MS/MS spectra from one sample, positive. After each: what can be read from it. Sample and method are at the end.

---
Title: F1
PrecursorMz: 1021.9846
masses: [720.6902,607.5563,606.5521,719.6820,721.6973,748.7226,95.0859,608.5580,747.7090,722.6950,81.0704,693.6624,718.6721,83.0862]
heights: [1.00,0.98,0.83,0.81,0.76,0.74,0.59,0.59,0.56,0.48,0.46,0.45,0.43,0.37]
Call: Ion formula probably C64H129N2O6+. This ion alone may not settle the call. It comes off at 17.8 min. Collision energy 25.
Peak formulas, by exact mass: 81.0704 = C6H9+; 83.0862 = C6H11+; 95.0859 = C7H11+; 720.6902 = C46H90NO4+; 748.7226 = C48H94NO4+

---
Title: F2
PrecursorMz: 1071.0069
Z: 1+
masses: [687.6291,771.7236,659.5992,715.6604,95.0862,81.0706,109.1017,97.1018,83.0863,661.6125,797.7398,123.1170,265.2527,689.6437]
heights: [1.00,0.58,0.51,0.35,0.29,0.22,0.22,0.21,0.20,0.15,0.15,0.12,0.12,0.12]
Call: Composition C69H132NO6+; not identified further. It comes off at 17.8 min. Collision energy 25.

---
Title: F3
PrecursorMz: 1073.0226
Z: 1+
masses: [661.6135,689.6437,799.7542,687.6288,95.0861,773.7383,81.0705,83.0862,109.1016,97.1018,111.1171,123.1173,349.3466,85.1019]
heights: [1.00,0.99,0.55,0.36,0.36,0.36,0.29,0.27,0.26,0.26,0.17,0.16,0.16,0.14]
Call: Composition C69H134NO6+; not identified further. It comes off at 17.9 min. Collision energy 25.

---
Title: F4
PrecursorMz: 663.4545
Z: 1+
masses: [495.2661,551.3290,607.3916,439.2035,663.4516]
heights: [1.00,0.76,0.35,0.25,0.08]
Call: [M+H]+ of C42H63O4P, probably Tris(2,4-di-tert-butylphenyl)phosphate, CC(C)(C)c1ccc(OP(=O)(Oc2ccc(C(C)(C)C)cc2C(C)(C)C)Oc2ccc(C(C)(C)C)cc2C(C)(C)C)c(C(C)(C)C)c1. It comes off at 17.9 min. Collision energy 25.

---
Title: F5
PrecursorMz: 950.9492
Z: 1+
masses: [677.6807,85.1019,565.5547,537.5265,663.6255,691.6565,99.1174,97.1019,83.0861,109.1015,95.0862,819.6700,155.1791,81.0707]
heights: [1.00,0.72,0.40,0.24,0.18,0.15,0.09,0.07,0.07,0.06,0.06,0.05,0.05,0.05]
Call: Ion formula probably C61H124NO5+. It comes off at 17.9 min. Collision energy 25.

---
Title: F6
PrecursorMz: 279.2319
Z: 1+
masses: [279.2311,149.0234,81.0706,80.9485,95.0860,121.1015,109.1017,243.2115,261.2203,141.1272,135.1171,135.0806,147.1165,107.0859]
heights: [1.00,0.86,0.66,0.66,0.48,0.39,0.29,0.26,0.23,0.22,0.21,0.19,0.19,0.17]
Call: Losses from the precursor: 2 H2O to 243.2115. Fragments with one fitting formula: 135.1171 C10H15+, 135.0806 C9H11O+, 121.1015 C9H13+, 109.1017 C8H13+, 107.0859 C8H11+, 95.0860 C7H11+, 81.0706 C6H9+. It comes off at 17.9 min. Collision energy 25.

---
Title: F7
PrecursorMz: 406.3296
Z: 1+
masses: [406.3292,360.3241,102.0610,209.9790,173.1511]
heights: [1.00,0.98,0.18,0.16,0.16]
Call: Ion formula probably C23H45NNaO3+. This scan alone may not settle the call. It comes off at 18.0 min. Collision energy 25.

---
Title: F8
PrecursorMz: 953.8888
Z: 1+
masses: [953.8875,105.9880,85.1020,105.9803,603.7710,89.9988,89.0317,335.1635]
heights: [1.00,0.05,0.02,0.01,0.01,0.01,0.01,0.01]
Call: Ion formula probably C61H118NaO5+. This ion alone may not settle the call. It comes off at 17.8 min. Collision energy 25.

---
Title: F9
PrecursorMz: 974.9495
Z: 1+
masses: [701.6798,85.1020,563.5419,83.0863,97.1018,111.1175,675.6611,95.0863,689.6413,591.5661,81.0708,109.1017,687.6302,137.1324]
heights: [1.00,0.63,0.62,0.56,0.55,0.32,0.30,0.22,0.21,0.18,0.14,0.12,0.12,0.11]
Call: Ion formula probably C63H124NO5+. It comes off at 17.7 min. Collision energy 25.
Peak formulas, by exact mass: 81.0708 = C6H9+; 83.0863 = C6H11+; 85.1020 = C6H13+; 95.0863 = C7H11+; 97.1018 = C7H13+; 109.1017 = C8H13+; 111.1175 = C8H15+; 137.1324 = C10H17+; 563.5419 = C37H71O3+

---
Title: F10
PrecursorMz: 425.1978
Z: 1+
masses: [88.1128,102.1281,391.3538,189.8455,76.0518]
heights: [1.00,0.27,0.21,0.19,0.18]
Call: Formula candidates: C26H25N4O2+ 0.19. Fragments with one fitting formula: 102.1281 C6H16N+, 88.1128 C5H14N+. It comes off at 18.0 min. Collision energy 25.

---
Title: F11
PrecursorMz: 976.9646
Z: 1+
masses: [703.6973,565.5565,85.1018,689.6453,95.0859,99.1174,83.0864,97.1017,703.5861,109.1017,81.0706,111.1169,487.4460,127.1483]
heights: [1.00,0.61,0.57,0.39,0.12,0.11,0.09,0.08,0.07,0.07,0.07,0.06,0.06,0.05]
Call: Ion formula probably C63H126NO5+. This scan alone may not settle the call. It comes off at 17.9 min. Collision energy 25.
Peak formulas, by exact mass: 81.0706 = C6H9+; 83.0864 = C6H11+; 85.1018 = C6H13+; 95.0859 = C7H11+; 97.1017 = C7H13+; 99.1174 = C7H15+; 109.1017 = C8H13+; 111.1169 = C8H15+; 127.1483 = C9H19+; 565.5565 = C37H73O3+

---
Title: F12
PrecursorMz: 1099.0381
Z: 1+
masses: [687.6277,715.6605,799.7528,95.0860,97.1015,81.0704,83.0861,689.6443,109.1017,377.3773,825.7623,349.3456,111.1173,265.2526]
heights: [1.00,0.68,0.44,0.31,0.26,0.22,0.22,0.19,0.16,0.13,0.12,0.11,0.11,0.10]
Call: Ion formula probably C71H136NO6+. It comes off at 17.9 min. Collision energy 25.

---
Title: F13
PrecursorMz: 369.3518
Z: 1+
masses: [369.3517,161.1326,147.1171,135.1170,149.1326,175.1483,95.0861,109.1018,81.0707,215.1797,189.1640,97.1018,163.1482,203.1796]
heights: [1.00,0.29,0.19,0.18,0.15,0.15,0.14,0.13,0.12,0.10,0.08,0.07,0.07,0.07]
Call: [M+H-H2O]+ of C27H46O; best candidate, uncertain: Cholesterol, CC(C)CCCC(C)C1CCC2C3CC=C4CC(O)CCC4(C)C3CCC12C. Class: Steroids and steroid derivatives. It comes off at 17.8 min. Collision energy 25.
Peak formulas, by exact mass: 81.0707 = C6H9+; 95.0861 = C7H11+; 97.1018 = C7H13+; 109.1018 = C8H13+; 135.1170 = C10H15+; 147.1171 = C11H15+; 149.1326 = C11H17+; 161.1326 = C12H17+; 163.1482 = C12H19+; 175.1483 = C13H19+; 189.1640 = C14H21+; 203.1796 = C15H23+; 215.1797 = C16H23+; 369.3517 = C27H45+ precursor
Possible structures for C27H46O [M+H-H2O]+ (probability): Cholesterol, CC(C)CCCC(C)C1CCC2C3CC=C4CC(O)CCC4(C)C3CCC12C, p=0.55; not listed, p=0.45

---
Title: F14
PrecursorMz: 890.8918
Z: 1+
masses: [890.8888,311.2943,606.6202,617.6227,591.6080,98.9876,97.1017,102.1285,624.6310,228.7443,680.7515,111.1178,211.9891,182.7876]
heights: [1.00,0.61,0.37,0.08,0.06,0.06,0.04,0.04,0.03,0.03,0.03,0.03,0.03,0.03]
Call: Fragments with one fitting formula: 102.1285 C6H16N+, 97.1017 C7H13+. It comes off at 17.7 min. Collision energy 25.

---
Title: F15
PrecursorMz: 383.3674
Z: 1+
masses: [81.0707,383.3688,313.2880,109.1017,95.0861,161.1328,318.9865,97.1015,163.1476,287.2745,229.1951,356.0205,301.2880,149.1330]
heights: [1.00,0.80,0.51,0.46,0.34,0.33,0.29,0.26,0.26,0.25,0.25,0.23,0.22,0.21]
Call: Ion formula probably C28H47+. The spectrum may be mixed. It comes off at 17.9 min. Collision energy 25.
Peak formulas, by exact mass: 81.0707 = C6H9+; 95.0861 = C7H11+; 97.1015 = C7H13+; 109.1017 = C8H13+; 149.1330 = C11H17+; 161.1328 = C12H17+; 287.2745 = C21H35+; 383.3688 = C28H47+ precursor
Possible structures (probability): CC=CCCC(C)C1CCC2C3CCC4C5(C)CC5CCC4(C)C3CCC12C as [M+H]+, p=0.08; CC(C)C(C)CCC(C)C1CC=C2C3CCC4CC(O)CCC4(C)C3CCC21C as [M+H-H2O]+, p=0.04; Fungisterol, CC(C)C(C)CCC(C)C1CCC2C3=CCC4CC(O)CCC4(C)C3CCC21C as [M+H-H2O]+, p=0.04; not listed, p=0.84

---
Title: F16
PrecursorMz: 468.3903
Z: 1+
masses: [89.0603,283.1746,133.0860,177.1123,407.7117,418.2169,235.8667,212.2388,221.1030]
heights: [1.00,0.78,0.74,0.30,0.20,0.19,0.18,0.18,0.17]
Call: Likely formula C24H50O7 ([M+NH4]+, ion C24H54NO7+). Class: Organooxygen compounds. It comes off at 18.0 min. Collision energy 25.
Peak formulas, by exact mass: 212.2388 = C14H30N+; 221.1030 = C9H17O6+
Possible structures for C24H50O7 [M+NH4]+ (probability): Hexaethylene glycol monododecyl ether, CCCCCCCCCCCCOCCOCCOCCOCCOCCOCCO, p=0.15; CCCCCCCCCCC(C)OCCOCCOCCOCCOCCOCCO (in silico), p=0.05; CCCCCCCC(CCCC)OCCOCCOCCOCCOCCOCCO, p=0.04; not listed, p=0.76

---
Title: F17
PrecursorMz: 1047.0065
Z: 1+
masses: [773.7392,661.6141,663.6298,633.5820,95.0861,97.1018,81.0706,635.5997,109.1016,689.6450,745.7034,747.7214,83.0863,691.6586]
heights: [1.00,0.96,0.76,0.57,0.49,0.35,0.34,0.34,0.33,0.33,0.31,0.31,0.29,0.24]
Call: Composition C67H132NO6+; not identified further. Class: Glycerolipids. It comes off at 17.9 min. Collision energy 25.
Peak formulas, by exact mass: 81.0706 = C6H9+; 83.0863 = C6H11+; 95.0861 = C7H11+; 97.1018 = C7H13+; 109.1016 = C8H13+; 635.5997 = C41H79O4+; 661.6141 = C43H81O4+; 663.6298 = C43H83O4+

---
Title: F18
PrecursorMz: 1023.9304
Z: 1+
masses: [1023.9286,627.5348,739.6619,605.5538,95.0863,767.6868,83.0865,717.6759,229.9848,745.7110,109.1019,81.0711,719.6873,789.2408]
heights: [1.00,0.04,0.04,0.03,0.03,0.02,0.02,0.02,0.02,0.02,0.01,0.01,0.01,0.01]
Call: Ion formula probably C65H124NaO6+. It comes off at 17.8 min. Collision energy 25.
Peak formulas, by exact mass: 81.0711 = C6H9+; 83.0865 = C6H11+; 95.0863 = C7H11+; 109.1019 = C8H13+; 605.5538 = C39H73O4+; 627.5348 = C39H72NaO4+; 717.6759 = C45H90NaO4+; 739.6619 = C47H88NaO4+; 745.7110 = C49H93O4+; 1023.9286 = C65H124NaO6+ precursor

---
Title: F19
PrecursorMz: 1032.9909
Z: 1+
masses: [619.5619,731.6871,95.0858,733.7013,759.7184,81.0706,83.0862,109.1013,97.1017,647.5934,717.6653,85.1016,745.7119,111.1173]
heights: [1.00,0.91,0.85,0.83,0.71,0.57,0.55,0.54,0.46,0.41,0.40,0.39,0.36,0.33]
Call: Ion formula probably C66H130NO6+. It comes off at 17.9 min. Collision energy 25.

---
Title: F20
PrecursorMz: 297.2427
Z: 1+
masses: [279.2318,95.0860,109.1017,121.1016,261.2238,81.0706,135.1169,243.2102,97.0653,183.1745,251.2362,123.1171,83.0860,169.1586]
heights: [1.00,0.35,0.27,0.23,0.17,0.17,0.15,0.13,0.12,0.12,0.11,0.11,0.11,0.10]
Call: Composition C18H33O3+; not identified further. It comes off at 17.7 min. Collision energy 25.
Peak formulas, by exact mass: 81.0706 = C6H9+; 83.0860 = C6H11+; 95.0860 = C7H11+; 97.0653 = C6H9O+; 109.1017 = C8H13+; 121.1016 = C9H13+; 123.1171 = C9H15+; 135.1169 = C10H15+; 169.1586 = C11H21O+; 183.1745 = C12H23O+

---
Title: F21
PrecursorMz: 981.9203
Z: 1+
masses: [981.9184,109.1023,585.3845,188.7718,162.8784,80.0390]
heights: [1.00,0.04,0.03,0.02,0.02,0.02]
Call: Ion formula probably C63H122NaO5+. This ion alone may not settle the call. It comes off at 17.9 min. Collision energy 25.

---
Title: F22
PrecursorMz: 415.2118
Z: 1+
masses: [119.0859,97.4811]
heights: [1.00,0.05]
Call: Composition C24H31O6+; not identified further. This scan alone may not settle the call. It comes off at 17.8 min. Collision energy 25.
Peak formulas, by exact mass: 119.0859 = C9H11+
Possible structures (probability): Schizandrin, COc1cc2c(c(OC)c1OC)-c1c(cc(OC)c(OC)c1OC)CC(C)(O)C(C)C2 as [M+H-H2O]+, p=0.30; CCc1ccc(C2OC3COC(c4ccc(CC)cc4)OC3C(C(O)CO)O2)cc1 as [M+H]+, p=0.08; Dimethyldibenzylidene sorbitol, Cc1ccc(C2OC3COC(c4ccc(C)c(C)c4)OC3C(C(O)CO)O2)cc1C as [M+H]+, p=0.06; not listed, p=0.56

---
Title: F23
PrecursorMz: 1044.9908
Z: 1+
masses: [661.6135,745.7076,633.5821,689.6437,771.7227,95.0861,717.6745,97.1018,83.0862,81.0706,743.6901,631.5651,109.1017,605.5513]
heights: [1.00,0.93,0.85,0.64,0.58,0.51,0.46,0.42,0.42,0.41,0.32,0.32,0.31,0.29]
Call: Composition C67H130NO6+; not identified further. It comes off at 17.8 min. Collision energy 25.

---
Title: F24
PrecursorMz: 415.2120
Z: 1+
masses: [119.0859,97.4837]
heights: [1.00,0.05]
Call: Ion formula probably C24H31O6+. It comes off at 18.0 min. Collision energy 25.
Peak formulas, by exact mass: 119.0859 = C9H11+
Possible structures (probability): Schizandrin, COc1cc2c(c(OC)c1OC)-c1c(cc(OC)c(OC)c1OC)CC(C)(O)C(C)C2 as [M+H-H2O]+, p=0.30; Dimethyldibenzylidene sorbitol, Cc1ccc(C2OC3COC(c4ccc(C)c(C)c4)OC3C(C(O)CO)O2)cc1C as [M+H]+, p=0.07; CCc1ccc(C2OC3COC(c4ccc(CC)cc4)OC3C(C(O)CO)O2)cc1 as [M+H]+, p=0.03; not listed, p=0.60

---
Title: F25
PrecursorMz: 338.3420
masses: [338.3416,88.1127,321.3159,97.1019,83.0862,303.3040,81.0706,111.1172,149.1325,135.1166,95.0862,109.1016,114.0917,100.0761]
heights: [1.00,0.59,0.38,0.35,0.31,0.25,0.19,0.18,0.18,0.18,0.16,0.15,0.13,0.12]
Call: Likely formula C22H43NO ([M+H]+, ion C22H44NO+). Class: Fatty Acyls. It comes off at 17.8 min. Collision energy 25.
Peak formulas, by exact mass: 81.0706 = C6H9+; 83.0862 = C6H11+; 88.1127 = C5H14N+; 95.0862 = C7H11+; 97.1019 = C7H13+; 100.0761 = C5H10NO+; 109.1016 = C8H13+; 111.1172 = C8H15+; 114.0917 = C6H12NO+; 135.1166 = C10H15+; 149.1325 = C11H17+; 321.3159 = C22H41O+; 338.3416 = C22H44NO+ precursor

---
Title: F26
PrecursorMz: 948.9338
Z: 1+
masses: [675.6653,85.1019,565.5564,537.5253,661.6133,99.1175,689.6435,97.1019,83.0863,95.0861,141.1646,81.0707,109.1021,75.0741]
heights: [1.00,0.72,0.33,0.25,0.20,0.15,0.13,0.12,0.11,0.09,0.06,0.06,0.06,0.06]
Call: Ion formula probably C61H122NO5+. Class: Glycerolipids. It comes off at 17.7 min. Collision energy 25.
Peak formulas, by exact mass: 81.0707 = C6H9+; 83.0863 = C6H11+; 85.1019 = C6H13+; 95.0861 = C7H11+; 97.1019 = C7H13+; 99.1175 = C7H15+; 109.1021 = C8H13+; 141.1646 = C10H21+; 537.5253 = C35H69O3+; 565.5564 = C37H73O3+

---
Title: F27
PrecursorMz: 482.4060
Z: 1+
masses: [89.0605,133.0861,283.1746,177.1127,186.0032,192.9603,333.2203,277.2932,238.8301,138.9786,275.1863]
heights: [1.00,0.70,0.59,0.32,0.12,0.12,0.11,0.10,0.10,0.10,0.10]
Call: Likely formula C25H52O7 ([M+NH4]+, ion C25H56NO7+). Class: Organooxygen compounds. This scan alone may not settle the call. It comes off at 18.0 min. Collision energy 25.
Possible structures for C25H52O7 [M+NH4]+ (probability): CCCCCCCCCCCCCOCCOCCOCCOCCOCCOCCO, p=0.22; CCCCCCCCCCCC(C)OCCOCCOCCOCCOCCOCCO (in silico), p=0.06; not listed, p=0.72

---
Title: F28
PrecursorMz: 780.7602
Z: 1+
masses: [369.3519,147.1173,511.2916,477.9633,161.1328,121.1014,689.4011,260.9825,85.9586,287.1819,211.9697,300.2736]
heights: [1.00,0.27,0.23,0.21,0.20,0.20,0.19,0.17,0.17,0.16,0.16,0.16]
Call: Ion formula probably C53H98NO2+. It comes off at 17.8 min. Collision energy 25.

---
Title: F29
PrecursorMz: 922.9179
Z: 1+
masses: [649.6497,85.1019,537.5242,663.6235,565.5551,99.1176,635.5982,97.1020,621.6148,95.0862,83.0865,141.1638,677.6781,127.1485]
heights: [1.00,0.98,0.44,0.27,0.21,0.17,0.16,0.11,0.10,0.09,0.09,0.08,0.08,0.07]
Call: Fragments with one fitting formula: 127.1485 C9H19+, 99.1176 C7H15+, 97.1020 C7H13+, 95.0862 C7H11+, 85.1019 C6H13+. It comes off at 17.8 min. Collision energy 25.

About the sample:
Sample origin: Homo sapiens
Instrument: Thermo Q Exactive Orbitrap
This injection: method: positive ion mode; genotype: STBD1 knockdown (shSTBD1); material: renal cancer cells; extract: methanol-chloroform lipid extraction; strain: RCC4; medium: DMEM with 10% fetal bovine serum
Dataset: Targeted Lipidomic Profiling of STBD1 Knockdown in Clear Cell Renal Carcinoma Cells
